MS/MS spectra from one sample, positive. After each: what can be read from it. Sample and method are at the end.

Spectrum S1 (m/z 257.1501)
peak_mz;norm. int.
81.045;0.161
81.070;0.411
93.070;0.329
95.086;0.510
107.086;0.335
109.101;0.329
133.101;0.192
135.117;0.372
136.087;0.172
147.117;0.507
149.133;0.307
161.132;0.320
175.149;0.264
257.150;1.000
Small ions: 161.132 C12H17+, 149.133 C11H17+, 147.117 C11H15+, 136.087 C7H10N3+, 135.117 C10H15+, 133.101 C10H13+, 109.101 C8H13+, 107.086 C8H11+, 95.086 C7H11+, 93.070 C7H9+, 81.070 C6H9+, 81.045 C4H5N2+. Tentative formulas, best first: C12H21N2O4+ (81% of fragment height). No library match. Retention 10.4 min.

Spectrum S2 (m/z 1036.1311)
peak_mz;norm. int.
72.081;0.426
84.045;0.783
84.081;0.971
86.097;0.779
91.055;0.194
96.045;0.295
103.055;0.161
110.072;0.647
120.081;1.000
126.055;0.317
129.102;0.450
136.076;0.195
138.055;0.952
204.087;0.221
Small ions: 126.055 C6H8NO2+, 120.081 C8H10N+, 110.072 C5H8N3+, 103.055 C8H7+, 96.045 C5H6NO+, 91.055 C7H7+, 86.097 C5H12N+, 84.081 C5H10N+, 84.045 C4H6NO+, 72.081 C4H10N+. Often a marker: 120.081 (phenylalanine immonium), 110.072 (histidine immonium), 91.055 (benzyl or tropylium); isomers are possible. Formula: undetermined. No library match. Retention 5.2 min.

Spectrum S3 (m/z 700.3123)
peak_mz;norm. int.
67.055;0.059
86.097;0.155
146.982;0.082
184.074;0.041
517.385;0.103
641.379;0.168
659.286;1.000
Small ions: 86.097 C5H12N+, 67.055 C5H7+. Formula: undetermined. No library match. Retention 8.4 min.

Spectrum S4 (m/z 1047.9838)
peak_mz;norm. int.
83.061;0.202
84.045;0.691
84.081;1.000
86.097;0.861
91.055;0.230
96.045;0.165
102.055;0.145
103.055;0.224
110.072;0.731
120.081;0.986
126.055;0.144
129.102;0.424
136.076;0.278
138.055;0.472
Small ions: 120.081 C8H10N+, 110.072 C5H8N3+, 103.055 C8H7+, 102.055 C4H8NO2+, 96.045 C5H6NO+, 91.055 C7H7+, 86.097 C5H12N+, 84.081 C5H10N+, 84.045 C4H6NO+, 83.061 C4H7N2+. Often a marker: 120.081 (phenylalanine immonium), 110.072 (histidine immonium), 91.055 (benzyl or tropylium); isomers are possible. Formula: undetermined. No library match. Retention 5.4 min.

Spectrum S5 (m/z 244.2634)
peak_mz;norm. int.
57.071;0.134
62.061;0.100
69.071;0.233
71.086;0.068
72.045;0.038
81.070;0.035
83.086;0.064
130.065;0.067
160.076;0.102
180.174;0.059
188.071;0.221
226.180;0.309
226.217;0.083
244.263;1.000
The ion is C15H34NO+. Retention 5.7 min.

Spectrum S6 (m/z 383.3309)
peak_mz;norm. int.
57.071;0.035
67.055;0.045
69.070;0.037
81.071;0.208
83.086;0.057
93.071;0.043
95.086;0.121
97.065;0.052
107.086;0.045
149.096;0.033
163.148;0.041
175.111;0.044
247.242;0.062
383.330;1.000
Tentatively 3,5-cholestadien-7-one, CC(C)CCCC(C)C1CCC2C3C(=O)C=C4C=CCCC4(C)C3CCC12C or a related isomer (C27H42O, [M+H]+). Likely class: Steroids and steroid derivatives. Retention 10.3 min.
Peak assignments: 383.330 precursor; 247.242 C18H31+; 175.111 C12H15O+; 163.148 C12H19+; 149.096 C10H13O+; 107.086 C8H11+; 97.065 C6H9O+; 95.086 C7H11+; 93.071 C7H9+; 83.086 C6H11+; 81.071 C6H9+; 69.070 C5H9+; 67.055 C5H7+; 57.071 C4H9+
Chance of each structure for C27H42O [M+H]+: 3,5-cholestadien-7-one, CC(C)CCCC(C)C1CCC2C3C(=O)C=C4C=CCCC4(C)C3CCC12C 0.41; CC(C)CCCC(C)C1CCC2C3=CC=C4CC(=O)CCC4(C)C3CCC21C 0.20; CC(C)CCCC(C)C1CCC2C3=CC(=O)C4CC=CCC4(C)C3CCC21C 0.06; not listed 0.33

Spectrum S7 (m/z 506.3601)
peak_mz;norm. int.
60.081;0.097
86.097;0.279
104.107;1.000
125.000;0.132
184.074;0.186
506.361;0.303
Probably LPC O-18:2, C26H52NO6P, as [M+H]+. Retention 6.5 min.
Peak assignments: 506.361 precursor; 184.074 C5H15NO4P+; 125.000 C2H6O4P+; 104.107 C5H14NO+; 86.097 C5H12N+; 60.081 C3H10N+

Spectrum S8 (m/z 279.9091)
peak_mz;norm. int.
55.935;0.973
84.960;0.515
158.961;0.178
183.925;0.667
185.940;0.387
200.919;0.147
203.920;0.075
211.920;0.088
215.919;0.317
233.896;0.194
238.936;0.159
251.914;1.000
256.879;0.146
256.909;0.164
Likely inorganic or metal-containing ion. Retention 12.4 min.

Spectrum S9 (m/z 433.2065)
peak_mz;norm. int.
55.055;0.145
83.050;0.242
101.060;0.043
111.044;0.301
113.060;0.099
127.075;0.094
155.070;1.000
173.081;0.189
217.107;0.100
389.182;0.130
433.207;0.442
[M+H]+ of C20H32O10; best candidate, uncertain: 1,4,7,14,17,20-hexaoxacyclohexacosane-8,13,21,26-tetrone, O=C1CCCCC(=O)OCCOCCOC(=O)CCCCC(=O)OCCOCCO1. Likely class: Carboxylic acids and derivatives. Retention 5.0 min.
Peak assignments: 433.207 precursor; 389.182 C18H29O9+ loss of C2H4O; 217.107 C10H17O5+; 173.081 C8H13O4+; 155.070 C8H11O3+; 127.075 C7H11O2+; 113.060 C6H9O2+; 111.044 C6H7O2+; 101.060 C5H9O2+; 83.050 C5H7O+; 55.055 C4H7+
Chance of each structure for C20H32O10 [M+H]+: 1,4,7,14,17,20-hexaoxacyclohexacosane-8,13,21,26-tetrone, O=C1CCCCC(=O)OCCOCCOC(=O)CCCCC(=O)OCCOCCO1 0.65; not listed 0.35

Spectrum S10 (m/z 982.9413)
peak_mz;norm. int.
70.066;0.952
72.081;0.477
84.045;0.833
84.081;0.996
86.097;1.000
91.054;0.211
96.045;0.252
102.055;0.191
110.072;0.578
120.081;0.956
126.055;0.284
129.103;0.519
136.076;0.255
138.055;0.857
Small ions: 129.103 C6H13N2O+, 120.081 C8H10N+, 110.072 C5H8N3+, 102.055 C4H8NO2+, 96.045 C5H6NO+, 91.054 C7H7+, 86.097 C5H12N+, 84.081 C5H10N+, 84.045 C4H6NO+, 72.081 C4H10N+, 70.066 C4H8N+. Often a marker: 120.081 (phenylalanine immonium), 110.072 (histidine immonium), 91.054 (benzyl or tropylium); isomers are possible. Formula: undetermined. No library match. Retention 5.1 min.

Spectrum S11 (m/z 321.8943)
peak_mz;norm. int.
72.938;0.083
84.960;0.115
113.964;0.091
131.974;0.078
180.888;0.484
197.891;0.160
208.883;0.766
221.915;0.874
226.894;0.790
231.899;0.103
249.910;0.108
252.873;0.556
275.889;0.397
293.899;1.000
Likely inorganic or metal-containing ion. Retention 12.5 min.

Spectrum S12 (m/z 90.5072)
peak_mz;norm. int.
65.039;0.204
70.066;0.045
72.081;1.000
Formula: undetermined. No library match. Retention 7.2 min.

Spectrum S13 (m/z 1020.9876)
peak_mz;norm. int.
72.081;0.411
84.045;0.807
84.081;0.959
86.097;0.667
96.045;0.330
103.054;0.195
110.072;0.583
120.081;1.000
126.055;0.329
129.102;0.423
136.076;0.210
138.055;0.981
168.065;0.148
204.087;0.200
Small ions: 120.081 C8H10N+, 110.072 C5H8N3+, 103.054 C8H7+, 96.045 C5H6NO+, 86.097 C5H12N+, 84.081 C5H10N+, 84.045 C4H6NO+, 72.081 C4H10N+. Often a marker: 120.081 (phenylalanine immonium), 110.072 (histidine immonium), 86.097 (leucine or isoleucine immonium); isomers are possible. Formula: undetermined. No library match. Retention 5.2 min.

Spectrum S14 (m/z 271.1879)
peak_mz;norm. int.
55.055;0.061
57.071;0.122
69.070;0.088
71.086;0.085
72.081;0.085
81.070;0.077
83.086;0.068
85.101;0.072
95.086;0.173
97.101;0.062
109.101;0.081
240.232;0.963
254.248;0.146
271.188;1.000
The ion is C13H28NaO4+. Another ion of the same compound would help confirm this. Retention 5.2 min.

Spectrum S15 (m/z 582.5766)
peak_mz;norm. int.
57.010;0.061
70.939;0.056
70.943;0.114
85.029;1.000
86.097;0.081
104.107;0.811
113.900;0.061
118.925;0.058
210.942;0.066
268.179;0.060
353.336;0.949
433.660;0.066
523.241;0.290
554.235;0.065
Small ions: 104.107 C5H14NO+, 86.097 C5H12N+, 85.029 C4H5O2+. Often a marker: 104.107 (choline); isomers are possible. Formula: undetermined. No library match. Retention 5.6 min.

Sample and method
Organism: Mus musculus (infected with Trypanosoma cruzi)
Acquired on: Q Exactive
Study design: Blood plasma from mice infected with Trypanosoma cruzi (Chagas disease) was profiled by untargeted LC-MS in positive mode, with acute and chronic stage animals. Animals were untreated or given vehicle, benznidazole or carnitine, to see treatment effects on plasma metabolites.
Health: acute Chagas disease
Method: polar C18, positive mode, Q Exactive
Latitude and longitude as deposited: 35.19 N, 97.44 W
Extract: methanol (100%)
Treatment: benznidazole
Material: blood plasma
Project: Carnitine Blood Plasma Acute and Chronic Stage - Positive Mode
